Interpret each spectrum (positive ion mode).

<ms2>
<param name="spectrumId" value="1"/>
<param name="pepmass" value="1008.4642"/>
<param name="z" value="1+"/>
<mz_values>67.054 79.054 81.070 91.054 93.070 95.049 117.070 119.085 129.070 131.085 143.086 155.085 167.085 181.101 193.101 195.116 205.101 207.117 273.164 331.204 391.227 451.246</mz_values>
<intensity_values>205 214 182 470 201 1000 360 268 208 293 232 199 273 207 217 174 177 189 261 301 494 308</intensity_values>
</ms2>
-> By mass alone: 131.085 C10H11+, 119.085 C9H11+, 117.070 C9H9+, 95.049 C6H7O+, 91.054 C7H7+. Retention 5.8 min.

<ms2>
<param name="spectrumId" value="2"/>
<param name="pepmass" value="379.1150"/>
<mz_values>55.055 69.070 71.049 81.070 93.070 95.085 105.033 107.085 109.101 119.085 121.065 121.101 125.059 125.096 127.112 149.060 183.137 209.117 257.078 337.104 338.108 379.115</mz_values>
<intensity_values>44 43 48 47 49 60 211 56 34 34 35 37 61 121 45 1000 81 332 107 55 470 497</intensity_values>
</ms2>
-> Best ion formula, uncertain: C20H20NaO6+. This spectrum alone may not be enough to confirm it. (p = 0.51). Retention 5.8 min.

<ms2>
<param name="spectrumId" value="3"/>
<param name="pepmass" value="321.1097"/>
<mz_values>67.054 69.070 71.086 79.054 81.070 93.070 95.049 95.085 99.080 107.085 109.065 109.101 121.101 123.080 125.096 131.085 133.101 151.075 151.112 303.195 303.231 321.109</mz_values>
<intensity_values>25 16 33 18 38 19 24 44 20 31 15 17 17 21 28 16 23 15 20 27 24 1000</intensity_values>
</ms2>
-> Best ion formula, uncertain: C15H22KO5+. (p = 0.82). Retention 5.7 min.

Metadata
Instrument: Q Exactive
Study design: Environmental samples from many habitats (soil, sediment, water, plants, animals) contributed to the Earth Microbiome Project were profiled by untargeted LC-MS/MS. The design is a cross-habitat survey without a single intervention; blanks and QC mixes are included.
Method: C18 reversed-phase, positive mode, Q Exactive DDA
Run type: blank
Data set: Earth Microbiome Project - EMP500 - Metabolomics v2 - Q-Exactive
